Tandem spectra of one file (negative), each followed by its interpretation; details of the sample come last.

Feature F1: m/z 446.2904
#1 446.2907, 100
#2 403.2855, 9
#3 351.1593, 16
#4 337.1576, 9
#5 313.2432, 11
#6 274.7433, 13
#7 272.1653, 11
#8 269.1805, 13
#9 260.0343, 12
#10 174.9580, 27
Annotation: Composition C26H40NO5-; not identified further. A better scan would help confirm this. It comes off at 7.5 min. Collision energy 15.

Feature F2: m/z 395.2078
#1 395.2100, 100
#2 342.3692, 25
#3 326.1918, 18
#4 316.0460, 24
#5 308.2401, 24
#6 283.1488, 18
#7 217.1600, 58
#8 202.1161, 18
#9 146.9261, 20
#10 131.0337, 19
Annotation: Tentative composition C21H31O7-. A better scan would help confirm this. Much of the strong signal is not assigned to this ion. It comes off at 7.6 min. Collision energy 15.

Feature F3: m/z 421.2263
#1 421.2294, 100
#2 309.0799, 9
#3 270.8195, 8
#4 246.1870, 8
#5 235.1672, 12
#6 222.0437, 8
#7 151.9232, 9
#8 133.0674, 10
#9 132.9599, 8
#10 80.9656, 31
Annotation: Ion C20H37O7S-, likely [M-H]- of C20H38O7S; structure open. It comes off at 7.7 min. Collision energy 15.

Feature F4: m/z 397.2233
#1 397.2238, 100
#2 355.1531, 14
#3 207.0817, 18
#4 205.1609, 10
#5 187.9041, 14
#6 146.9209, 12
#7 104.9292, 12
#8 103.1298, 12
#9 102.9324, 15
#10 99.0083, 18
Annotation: Tentative composition C21H33O7-. A better scan would help confirm this. It comes off at 7.7 min. Collision energy 15.

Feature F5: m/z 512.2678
#1 512.2700, 62 precursor
#2 447.1488, 16
#3 446.2914, 52 C26H40NO5- (loss of H2O2S)
#4 444.9985, 31
#5 432.3231, 15
#6 432.3107, 100 C26H42NO4- (loss of SO3)
#7 355.1242, 16 C17H23O6S- (loss of C9H19NO)
#8 193.0812, 18
#9 130.9277, 20
#10 116.9289, 18
Annotation: Tentative composition C26H42NO7S-. Class: Steroids and steroid derivatives. Estimated probability 0.77. It comes off at 7.7 min. Collision energy 15.

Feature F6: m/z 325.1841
#1 325.1839, 93 precursor
#2 197.0261, 4
#3 185.0067, 2
#4 184.0160, 12
#5 183.0120, 100 C8H7O3S- (loss of C10H22)
#6 146.9284, 3
#7 119.0507, 11 C8H7O-
Annotation: Tentatively 4-dodecan-6-ylbenzenesulfonic acid, CCCCCCC(CCCCC)c1ccc(S(=O)(=O)O)cc1 or a related isomer (C18H30O3S, [M-H]-). Estimated probability 0.51. It comes off at 7.8 min. Collision energy 15.
Possible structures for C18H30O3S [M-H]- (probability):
  4-dodecan-3-ylbenzenesulfonic acid, CCCCCCCCCC(CC)c1ccc(S(=O)(=O)O)cc1: 30%
  4-dodecan-2-ylbenzenesulfonic acid, CCCCCCCCCCC(C)c1ccc(S(=O)(=O)O)cc1: 9%
  4-dodecan-6-ylbenzenesulfonic acid, CCCCCCC(CCCCC)c1ccc(S(=O)(=O)O)cc1: 3%
  4-(4,6,8-trimethylnonan-3-yl)benzenesulfonic acid, CCC(c1ccc(S(=O)(=O)O)cc1)C(C)CC(C)CC(C)C: 3%
  not listed: 55%

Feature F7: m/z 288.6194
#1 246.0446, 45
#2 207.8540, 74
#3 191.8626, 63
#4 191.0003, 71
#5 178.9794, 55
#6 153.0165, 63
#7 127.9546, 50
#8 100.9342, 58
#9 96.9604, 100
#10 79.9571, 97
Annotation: Reads as multiply charged ion. This ion alone may not settle the call. Estimated probability 0.90. It comes off at 7.8 min. Collision energy 15.

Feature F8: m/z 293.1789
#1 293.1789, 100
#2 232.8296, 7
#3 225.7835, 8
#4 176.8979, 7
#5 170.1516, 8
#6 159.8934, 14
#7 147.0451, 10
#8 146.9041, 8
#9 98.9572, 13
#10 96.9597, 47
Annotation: Tentatively Myristyl sulfate, CCCCCCCCCCCCCCOS(=O)(=O)O or a related isomer (C14H30O4S, [M-H]-). It comes off at 7.9 min. Collision energy 15.

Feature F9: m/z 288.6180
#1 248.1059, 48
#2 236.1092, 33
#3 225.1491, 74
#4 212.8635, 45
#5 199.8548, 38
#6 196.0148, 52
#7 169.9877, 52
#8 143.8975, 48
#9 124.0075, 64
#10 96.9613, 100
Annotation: Reads as multiply charged ion. This ion alone may not settle the call. Estimated probability 0.90. It comes off at 7.9 min. Collision energy 15.

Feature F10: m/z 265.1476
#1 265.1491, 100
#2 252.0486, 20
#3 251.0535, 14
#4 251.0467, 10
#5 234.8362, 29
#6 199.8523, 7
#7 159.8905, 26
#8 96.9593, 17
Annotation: Tentative composition C12H25O4S-. A better scan would help confirm this. It comes off at 8.0 min. Collision energy 15.

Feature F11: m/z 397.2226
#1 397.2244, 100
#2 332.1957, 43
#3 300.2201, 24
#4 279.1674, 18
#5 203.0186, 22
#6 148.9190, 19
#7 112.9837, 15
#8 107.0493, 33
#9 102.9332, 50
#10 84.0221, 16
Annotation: Tentative composition C21H33O7-. Much of the strong signal is not assigned to this ion. It comes off at 8.0 min. Collision energy 15.

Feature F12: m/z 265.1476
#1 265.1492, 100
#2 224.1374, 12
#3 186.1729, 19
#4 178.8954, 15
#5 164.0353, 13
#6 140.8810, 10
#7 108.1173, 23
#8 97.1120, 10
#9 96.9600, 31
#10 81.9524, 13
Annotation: Tentative composition C12H25O4S-. A better scan would help confirm this. It comes off at 8.1 min. Collision energy 15.

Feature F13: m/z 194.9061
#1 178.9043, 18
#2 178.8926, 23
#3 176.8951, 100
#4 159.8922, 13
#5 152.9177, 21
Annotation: Reads as inorganic or metal-containing ion. A better scan would help confirm this. Estimated probability 0.78. The spectrum may be mixed. It comes off at 8.1 min. Collision energy 15.

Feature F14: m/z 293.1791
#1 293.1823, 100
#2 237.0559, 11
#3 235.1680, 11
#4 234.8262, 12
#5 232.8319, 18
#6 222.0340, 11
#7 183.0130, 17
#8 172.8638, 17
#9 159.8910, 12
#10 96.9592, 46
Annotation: Ion C14H29O4S-, likely [M-H]- of C14H30O4S; structure open. It comes off at 8.1 min. Collision energy 15.

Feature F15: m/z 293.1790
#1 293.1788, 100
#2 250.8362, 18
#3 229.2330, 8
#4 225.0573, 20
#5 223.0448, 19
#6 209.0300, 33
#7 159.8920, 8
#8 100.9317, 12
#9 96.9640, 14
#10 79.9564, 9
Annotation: Tentative composition C14H29O4S-. Much of the strong signal is not assigned to this ion. It comes off at 8.3 min. Collision energy 15.

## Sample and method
Mass spectrometer: Waters SYNAPT G2-S
